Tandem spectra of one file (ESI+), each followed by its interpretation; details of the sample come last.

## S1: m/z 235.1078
> 85.010; 1
> 109.101; 2
> 147.092; 18 C9H11N2+ (C3H4O3 lost)
> 157.986; 2
> 161.109; 3
> 173.071; 6 C10H9N2O+ (C2H6O2 lost)
> 189.103; 16 C11H13N2O+ (CH2O2 lost)
> 191.081; 67 C10H11N2O2+ (C2H4O lost)
> 192.085; 3
> 217.097; 89 C12H13N2O2+ (H2O lost)
> 218.101; 7
> 235.108; 100 precursor
Result: Tentatively 4-(2-hydroxyethyl)-6,7-dimethyl-1H-quinoxaline-2,3-dione, Cc1cc2[nH]c(=O)c(=O)n(CCO)c2cc1C (C12H14N2O3, [M+H]+). Estimated probability 0.56. Observed at 2.9 min.
Chance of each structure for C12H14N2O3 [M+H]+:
4-(2-hydroxyethyl)-6,7-dimethyl-1H-quinoxaline-2,3-dione, Cc1cc2[nH]c(=O)c(=O)n(CCO)c2cc1C: 56%
other: 44%

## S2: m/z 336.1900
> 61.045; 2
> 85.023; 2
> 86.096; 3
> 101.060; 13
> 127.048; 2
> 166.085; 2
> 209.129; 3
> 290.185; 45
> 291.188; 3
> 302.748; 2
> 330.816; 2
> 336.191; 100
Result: Formula candidates: C17H26N3O4+ 0.26. Mass differences fit CH2O2 to 290.185. By mass alone: 101.060 C5H9O2+, 86.096 C5H12N+. Observed at 2.9 min.

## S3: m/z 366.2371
> 75.108; 4
> 154.084; 10 C6H13NNaO2+
> 167.919; 5
> 243.286; 5
> 253.152; 51 C11H22N2NaO3+
> 366.235; 100 precursor
Result: Ion formula probably C17H33N3NaO4+. This scan alone may not settle the call. Estimated probability 0.65. Observed at 2.9 min.

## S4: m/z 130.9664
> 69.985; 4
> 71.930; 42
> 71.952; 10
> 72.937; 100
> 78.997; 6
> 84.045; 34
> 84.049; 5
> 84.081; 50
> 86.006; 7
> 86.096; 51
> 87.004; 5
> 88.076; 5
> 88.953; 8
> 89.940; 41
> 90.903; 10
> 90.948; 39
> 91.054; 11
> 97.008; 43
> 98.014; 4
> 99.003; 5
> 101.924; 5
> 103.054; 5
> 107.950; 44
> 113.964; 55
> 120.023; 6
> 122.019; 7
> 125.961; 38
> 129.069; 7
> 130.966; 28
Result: Reads as iron adduct ion (FeC2H5NO2+). Estimated probability 0.97. Observed at 2.9 min.

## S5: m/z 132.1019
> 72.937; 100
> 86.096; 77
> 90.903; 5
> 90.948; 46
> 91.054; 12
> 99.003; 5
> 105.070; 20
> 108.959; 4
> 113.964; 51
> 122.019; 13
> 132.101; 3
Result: C6H14NO2+; most likely C6H13NO2 as [M+H]+. No structure assigned. Much of the strong signal is not assigned to this ion. Observed at 2.9 min.

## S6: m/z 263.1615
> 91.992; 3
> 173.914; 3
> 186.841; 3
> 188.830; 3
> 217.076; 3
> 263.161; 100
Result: Ion formula probably C14H24NaO3+. May be an in-source fragment. Observed at 3.0 min.

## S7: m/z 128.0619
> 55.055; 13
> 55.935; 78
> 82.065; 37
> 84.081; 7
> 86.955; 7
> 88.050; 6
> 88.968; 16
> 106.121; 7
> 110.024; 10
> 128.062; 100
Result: Likely inorganic or metal-containing ion. This scan alone may not settle the call. Estimated probability 0.77. Observed at 3.0 min.

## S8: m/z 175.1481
> 56.965; 15
> 60.056; 2
> 70.065; 2
> 71.952; 2
> 71.960; 2
> 91.054; 3
> 93.926; 2
> 105.070; 4
> 117.971; 2
> 119.085; 100 C9H11+ (C4H8 lost)
> 120.089; 3
> 125.003; 3
> 133.101; 4
> 133.871; 2
> 154.891; 2
> 157.102; 3
> 175.148; 17 precursor
Result: Composition C13H19+; not identified further. This scan alone may not settle the call. Estimated probability 0.98. Observed at 3.0 min.
Chance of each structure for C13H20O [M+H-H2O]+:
2,5,5-trimethyl-1,3,6,7-tetrahydronaphthalen-2-ol, CC1(O)CC=C2C(=CCCC2(C)C)C1: 11%
CC1=CC2=CC(O)CC(C)(C)C2CC1 (in silico): 3%
other: 86%

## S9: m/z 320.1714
> 58.065; 5 C3H8N+
> 136.062; 52 C5H6N5+
> 141.944; 3
> 148.062; 31 C6H6N5+
> 204.124; 100 C10H14N5+
> 256.148; 3
> 257.841; 3
Result: C15H22N5O3+; most likely C15H21N5O3 as [M+H]+. No structure assigned. Estimated probability 0.99. Observed at 3.0 min.
Chance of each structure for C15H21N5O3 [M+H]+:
CC(C)=CCNc1ncnc2c1ncn2C1CC(O)C(CO)O1: 30%
5  -Deoxy-deoxyzeatin riboside, CC(C)=CCNc1ncnc2c1ncn2C1OC(C)C(O)C1O: 4%
other: 66%

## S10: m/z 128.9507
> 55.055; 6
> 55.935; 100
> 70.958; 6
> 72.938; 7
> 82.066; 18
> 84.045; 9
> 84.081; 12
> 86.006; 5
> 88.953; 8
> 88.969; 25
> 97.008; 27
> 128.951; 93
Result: Likely inorganic or metal-containing ion. Estimated probability 0.80. Observed at 3.0 min.

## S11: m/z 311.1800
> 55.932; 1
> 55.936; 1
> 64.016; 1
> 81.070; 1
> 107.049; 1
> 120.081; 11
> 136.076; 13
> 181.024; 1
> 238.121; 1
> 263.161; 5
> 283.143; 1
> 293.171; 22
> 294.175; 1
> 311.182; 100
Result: Formula candidates: C12H27N2O7+ 0.87. If right, neutral C12H26N2O7, [M+H]+. Assuming C12H27N2O7+: assigned ions: 293.171 C12H25N2O6+, 263.161 C11H23N2O5+, 136.076 C8H10NO+, 120.081 C8H10N+, 107.049 C7H7O+, 81.070 C6H9+. Observed at 3.0 min.

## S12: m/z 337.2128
> 55.055; 17 C4H7+
> 59.050; 3 C3H7O+
> 59.052; 2
> 83.049; 9 C5H7O+
> 86.097; 2 C5H12N+
> 86.103; 2
> 101.060; 30 C5H9O2+
> 109.076; 2 C6H9N2+
> 120.081; 2 C8H10N+
> 191.154; 8 C12H19N2+
> 193.120; 2
> 219.149; 42 C13H19N2O+
> 220.132; 3 C13H18NO2+
> 220.152; 3
> 237.160; 15 C13H21N2O2+
> 289.089; 2
> 337.212; 100 precursor
Result: Ion formula probably C18H29N2O4+. This scan alone may not settle the call. Estimated probability 0.70. Observed at 3.0 min.

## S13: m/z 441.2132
> 62.932; 4
> 70.065; 5 C4H8N+
> 72.081; 5 C4H10N+
> 86.096; 6 C5H12N+
> 97.076; 22 C5H9N2+
> 98.060; 48 C5H8NO+
> 114.103; 9 C5H12N3+
> 115.087; 9 C5H11N2O+
> 116.070; 6 C5H10NO2+
> 157.109; 8 C6H13N4O+
> 225.091; 33 C15H13O2+
> 229.156; 4
> 254.894; 6
> 267.102; 19 C17H15O3+
> 285.113; 7 C17H17O4+
> 441.211; 100 precursor
Result: C23H29N4O5+; most likely C23H28N4O5 as [M+H]+. No structure assigned. Estimated probability 0.75. Observed at 3.1 min.
Chance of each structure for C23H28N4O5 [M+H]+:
N=C(N)NCCCCNC(=O)C1c2cc(CCC(=O)O)ccc2OC1c1ccc(O)cc1 (in silico): 13%
N=C(N)NCCCCNC(=O)C1C(c2ccc(O)cc2)C(C(=O)O)C1c1ccc(O)cc1 (in silico): 3%
other: 84%

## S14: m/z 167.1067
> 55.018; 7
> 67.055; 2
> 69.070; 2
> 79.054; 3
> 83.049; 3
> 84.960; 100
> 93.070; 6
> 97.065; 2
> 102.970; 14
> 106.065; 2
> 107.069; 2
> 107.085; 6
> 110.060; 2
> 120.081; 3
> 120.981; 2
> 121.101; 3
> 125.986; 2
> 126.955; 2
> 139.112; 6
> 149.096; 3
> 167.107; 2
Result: Composition C10H15O2+; not identified further. Much of the strong signal is not assigned to this ion. Observed at 3.1 min.

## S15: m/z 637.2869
> 121.019; 3
> 122.060; 4
> 124.076; 3
> 136.076; 6 C8H10NO+
> 140.070; 32 C7H10NO2+
> 148.076; 14 C9H10NO+
> 154.086; 3
> 164.070; 68 C9H10NO2+
> 166.086; 61 C9H12NO2+
> 174.054; 7 C10H8NO2+
> 176.071; 3
> 252.124; 3
> 261.124; 7 C14H17N2O3+
> 279.111; 4
> 287.138; 13 C16H19N2O3+
> 297.123; 17 C17H17N2O3+
> 305.148; 5
> 307.165; 14 C16H23N2O4+
> 309.124; 5 C18H17N2O3+
> 311.138; 100 C18H19N2O3+
> 312.143; 24
> 313.117; 12 C17H17N2O4+
> 313.154; 23 C18H21N2O3+
> 314.158; 3
> 321.124; 4
> 337.117; 29 C19H17N2O4+
> 338.126; 13 C19H18N2O4+•
> 339.135; 20 C19H19N2O4+
> 385.140; 5 C20H21N2O6+
> 452.217; 89 C25H30N3O5+
> 453.219; 10
> 478.196; 27 C26H28N3O6+
> 479.198; 5
> 619.279; 12 C33H39N4O8+ (H2O lost)
Result: Ion formula probably C33H41N4O9+. This scan alone may not settle the call. Estimated probability 0.71. Observed at 3.1 min.

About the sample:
Source: Mus musculus
Instrument: Q Exactive
This injection: time: surgery; treatment: BBS (control); sleep: sleep deprivation; material: stool; method: C18 reverse phase, positive mode, Q Exactive; strain: C57BL/6N; latitude and longitude as deposited: 42.06 N, 87.67 W; extract: methanol-water (1:1)
Title: ONR Primary - Stool
